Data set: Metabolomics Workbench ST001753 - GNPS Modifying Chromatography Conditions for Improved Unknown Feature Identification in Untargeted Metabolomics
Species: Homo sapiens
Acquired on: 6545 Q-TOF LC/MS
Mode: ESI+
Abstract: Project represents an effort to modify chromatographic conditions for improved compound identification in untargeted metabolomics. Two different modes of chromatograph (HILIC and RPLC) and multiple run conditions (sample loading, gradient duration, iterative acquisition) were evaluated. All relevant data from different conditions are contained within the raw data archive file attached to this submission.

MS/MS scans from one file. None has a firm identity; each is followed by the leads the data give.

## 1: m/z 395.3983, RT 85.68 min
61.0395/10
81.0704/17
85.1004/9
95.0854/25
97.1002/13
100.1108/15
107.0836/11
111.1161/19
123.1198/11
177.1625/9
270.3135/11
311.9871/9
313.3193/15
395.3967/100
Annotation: Ion formula probably C25H51N2O+.

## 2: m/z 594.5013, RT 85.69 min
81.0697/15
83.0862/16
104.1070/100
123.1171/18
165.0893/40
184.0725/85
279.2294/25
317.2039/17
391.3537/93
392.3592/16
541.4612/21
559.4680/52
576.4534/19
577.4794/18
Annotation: Small ions: 123.1171 C9H15+, 104.1070 C5H14NO+, 83.0862 C6H11+, 81.0697 C6H9+.

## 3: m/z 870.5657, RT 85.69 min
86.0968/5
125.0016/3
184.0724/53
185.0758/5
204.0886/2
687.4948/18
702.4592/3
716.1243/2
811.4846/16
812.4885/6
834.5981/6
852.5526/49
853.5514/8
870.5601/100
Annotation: Probably PC 42:10;O, C50H80NO9P, as [M+H]+.
Peaks:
86.0968 C5H12N+
184.0724 C5H15NO4P+
852.5526 C50H79NO8P+
870.5601 C50H81NO9P+ precursor

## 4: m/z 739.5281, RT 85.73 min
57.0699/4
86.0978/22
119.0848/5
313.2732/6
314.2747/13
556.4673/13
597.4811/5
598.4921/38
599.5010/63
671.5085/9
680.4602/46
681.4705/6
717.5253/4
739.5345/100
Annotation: Small ions: 119.0848 C9H11+, 57.0699 C4H9+.

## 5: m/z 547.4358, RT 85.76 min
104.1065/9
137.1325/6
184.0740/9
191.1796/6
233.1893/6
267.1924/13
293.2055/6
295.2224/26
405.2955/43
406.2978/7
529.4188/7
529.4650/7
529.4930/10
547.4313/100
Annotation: Small ions: 137.1325 C10H17+, 104.1065 C5H14NO+.

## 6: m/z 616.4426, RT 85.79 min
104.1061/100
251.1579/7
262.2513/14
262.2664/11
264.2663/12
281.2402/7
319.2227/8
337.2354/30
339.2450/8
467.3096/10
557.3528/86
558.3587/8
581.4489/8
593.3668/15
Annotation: Small ions: 104.1061 C5H14NO+.

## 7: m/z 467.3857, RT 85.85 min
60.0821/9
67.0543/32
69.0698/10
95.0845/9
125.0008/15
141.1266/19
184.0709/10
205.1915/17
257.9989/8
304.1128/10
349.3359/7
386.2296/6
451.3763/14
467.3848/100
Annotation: Small ions: 69.0698 C5H9+, 67.0543 C5H7+.

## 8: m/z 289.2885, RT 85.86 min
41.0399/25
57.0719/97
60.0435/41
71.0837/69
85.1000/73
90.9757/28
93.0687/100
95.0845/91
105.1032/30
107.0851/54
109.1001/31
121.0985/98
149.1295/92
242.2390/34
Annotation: Ion formula probably C21H37+. Much of the strong signal is not assigned to this ion.

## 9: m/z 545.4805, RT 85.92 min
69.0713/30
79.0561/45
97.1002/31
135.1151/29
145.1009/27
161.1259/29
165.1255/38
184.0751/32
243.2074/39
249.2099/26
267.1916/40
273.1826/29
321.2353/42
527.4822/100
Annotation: Small ions: 145.1009 C11H13+.

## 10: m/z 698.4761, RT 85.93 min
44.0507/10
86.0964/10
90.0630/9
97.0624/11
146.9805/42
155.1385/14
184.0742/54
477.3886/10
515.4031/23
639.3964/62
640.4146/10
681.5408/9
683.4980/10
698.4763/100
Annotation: Small ions: 86.0964 C5H12N+.

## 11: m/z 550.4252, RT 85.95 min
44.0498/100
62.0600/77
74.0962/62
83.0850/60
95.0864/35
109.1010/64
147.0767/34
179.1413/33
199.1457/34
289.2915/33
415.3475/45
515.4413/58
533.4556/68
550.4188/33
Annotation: Small ions: 109.1010 C8H13+, 83.0850 C6H11+, 74.0962 C4H12N+, 62.0600 C2H8NO+, 44.0498 C2H6N+.

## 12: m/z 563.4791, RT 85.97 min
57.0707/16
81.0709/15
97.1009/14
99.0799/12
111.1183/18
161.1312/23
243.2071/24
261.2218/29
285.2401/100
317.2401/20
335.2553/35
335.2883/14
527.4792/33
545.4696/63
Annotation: Neutral losses: H2O to 545.4696. Small ions: 97.1009 C7H13+.

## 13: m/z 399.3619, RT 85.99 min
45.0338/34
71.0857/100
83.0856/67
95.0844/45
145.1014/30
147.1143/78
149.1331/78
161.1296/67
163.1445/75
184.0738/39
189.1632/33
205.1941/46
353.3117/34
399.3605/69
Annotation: Small ions: 145.1014 C11H13+, 83.0856 C6H11+, 71.0857 C5H11+, 45.0338 C2H5O+.

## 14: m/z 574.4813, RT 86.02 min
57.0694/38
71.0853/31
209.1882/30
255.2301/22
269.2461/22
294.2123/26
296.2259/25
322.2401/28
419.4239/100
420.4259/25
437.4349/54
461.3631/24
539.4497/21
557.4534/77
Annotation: Ion formula probably C36H64NO4+.
Peaks:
57.0694 C4H9+
71.0853 C5H11+
269.2461 C17H33O2+
419.4239 C29H55O+
437.4349 C29H57O2+
461.3631 C29H49O4+
557.4534 C36H61O4+

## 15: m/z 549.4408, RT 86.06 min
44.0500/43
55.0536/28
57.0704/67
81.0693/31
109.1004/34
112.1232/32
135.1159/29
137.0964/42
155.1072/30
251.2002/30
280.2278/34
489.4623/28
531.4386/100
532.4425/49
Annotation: Small ions: 155.1072 C9H15O2+, 137.0964 C9H13O+, 135.1159 C10H15+, 109.1004 C8H13+, 81.0693 C6H9+, 57.0704 C4H9+, 55.0536 C4H7+, 44.0500 C2H6N+.

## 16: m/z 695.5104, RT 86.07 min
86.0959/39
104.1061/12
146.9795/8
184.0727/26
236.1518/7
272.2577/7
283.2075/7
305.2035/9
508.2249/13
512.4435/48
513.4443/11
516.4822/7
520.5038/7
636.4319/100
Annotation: Composition C37H73N2NaO6P+; not identified further. Likely class: Sphingolipids.
Peaks:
86.0959 C5H12N+
104.1061 C5H14NO+
272.2577 C16H34NO2+
520.5038 C32H67NNaO2+

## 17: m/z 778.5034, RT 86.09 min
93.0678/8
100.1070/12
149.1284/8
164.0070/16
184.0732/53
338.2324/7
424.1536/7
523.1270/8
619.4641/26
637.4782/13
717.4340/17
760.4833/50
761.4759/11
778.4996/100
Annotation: Neutral losses: NH3 to 761.4759. Small ions: 149.1284 C6H17N2O2+.

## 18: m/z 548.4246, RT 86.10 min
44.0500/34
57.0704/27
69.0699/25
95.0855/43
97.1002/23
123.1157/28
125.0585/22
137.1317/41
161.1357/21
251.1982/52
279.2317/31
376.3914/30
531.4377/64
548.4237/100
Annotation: Small ions: 137.1317 C10H17+, 97.1002 C7H13+, 95.0855 C7H11+, 69.0699 C5H9+, 57.0704 C4H9+, 44.0500 C2H6N+.

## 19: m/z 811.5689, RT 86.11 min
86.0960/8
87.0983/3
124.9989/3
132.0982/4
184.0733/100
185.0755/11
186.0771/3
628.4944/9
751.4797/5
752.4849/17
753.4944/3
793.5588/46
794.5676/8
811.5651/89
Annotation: Neutral losses: H2O to 793.5588. Small ions: 86.0960 C5H12N+.

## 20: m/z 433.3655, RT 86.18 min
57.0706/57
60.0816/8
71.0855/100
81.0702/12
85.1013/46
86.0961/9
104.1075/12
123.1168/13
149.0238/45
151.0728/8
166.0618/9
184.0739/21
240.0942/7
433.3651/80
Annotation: Ion formula probably C28H49O3+.
Peaks:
57.0706 C4H9+
71.0855 C5H11+
81.0702 C6H9+
85.1013 C6H13+
123.1168 C9H15+
433.3651 C28H49O3+ precursor

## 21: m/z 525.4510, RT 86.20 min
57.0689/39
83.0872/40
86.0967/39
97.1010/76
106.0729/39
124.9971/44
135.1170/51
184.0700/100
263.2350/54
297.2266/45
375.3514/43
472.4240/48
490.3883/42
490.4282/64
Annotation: Small ions: 135.1170 C10H15+, 97.1010 C7H13+, 86.0967 C5H12N+.

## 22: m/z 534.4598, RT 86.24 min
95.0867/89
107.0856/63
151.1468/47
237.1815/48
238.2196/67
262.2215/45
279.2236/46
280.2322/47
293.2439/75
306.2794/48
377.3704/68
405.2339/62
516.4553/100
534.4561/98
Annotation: Small ions: 107.0856 C8H11+.

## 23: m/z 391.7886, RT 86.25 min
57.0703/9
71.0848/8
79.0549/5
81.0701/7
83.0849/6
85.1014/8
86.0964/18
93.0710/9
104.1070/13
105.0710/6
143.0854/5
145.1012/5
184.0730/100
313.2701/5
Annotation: Small ions: 145.1012 C11H13+, 143.0854 C11H11+, 104.1070 C5H14NO+, 86.0964 C5H12N+, 85.1014 C6H13+, 83.0849 C6H11+, 81.0701 C6H9+, 79.0549 C6H7+, 71.0848 C5H11+, 57.0703 C4H9+.

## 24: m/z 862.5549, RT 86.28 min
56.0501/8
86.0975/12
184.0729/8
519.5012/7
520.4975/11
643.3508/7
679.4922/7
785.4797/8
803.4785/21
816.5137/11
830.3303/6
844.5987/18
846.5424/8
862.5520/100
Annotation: Tentatively the lipid PC 38:5;O2 (C46H82NO10P, [M+Na]+).

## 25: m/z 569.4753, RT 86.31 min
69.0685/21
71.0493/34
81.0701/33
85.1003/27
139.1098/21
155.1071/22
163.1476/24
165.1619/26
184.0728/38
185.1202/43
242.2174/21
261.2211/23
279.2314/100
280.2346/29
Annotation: Small ions: 163.1476 C12H19+, 155.1071 C9H15O2+, 85.1003 C6H13+, 81.0701 C6H9+, 71.0493 C4H7O+.

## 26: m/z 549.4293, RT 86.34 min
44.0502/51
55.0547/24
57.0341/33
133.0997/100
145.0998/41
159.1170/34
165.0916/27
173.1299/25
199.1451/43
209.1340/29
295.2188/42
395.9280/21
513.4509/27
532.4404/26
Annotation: Small ions: 165.0916 C10H13O2+, 159.1170 C12H15+, 57.0341 C3H5O+, 55.0547 C4H7+, 44.0502 C2H6N+.

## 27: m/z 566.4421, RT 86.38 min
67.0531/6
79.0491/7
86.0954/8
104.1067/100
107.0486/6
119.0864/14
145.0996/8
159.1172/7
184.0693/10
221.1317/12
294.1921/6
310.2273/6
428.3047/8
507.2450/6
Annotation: Small ions: 159.1172 C12H15+, 104.1067 C5H14NO+.

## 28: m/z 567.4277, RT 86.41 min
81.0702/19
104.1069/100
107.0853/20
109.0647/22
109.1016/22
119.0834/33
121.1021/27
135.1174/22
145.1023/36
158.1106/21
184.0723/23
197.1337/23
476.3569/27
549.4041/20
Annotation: Small ions: 135.1174 C10H15+, 109.1016 C8H13+, 109.0647 C7H9O+, 107.0853 C8H11+, 104.1069 C5H14NO+, 81.0702 C6H9+.

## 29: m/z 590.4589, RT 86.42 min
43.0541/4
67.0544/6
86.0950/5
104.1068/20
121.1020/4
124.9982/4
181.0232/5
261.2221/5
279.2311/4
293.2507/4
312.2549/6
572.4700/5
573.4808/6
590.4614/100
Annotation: Small ions: 104.1068 C5H14NO+, 67.0544 C5H7+, 43.0541 C3H7+.
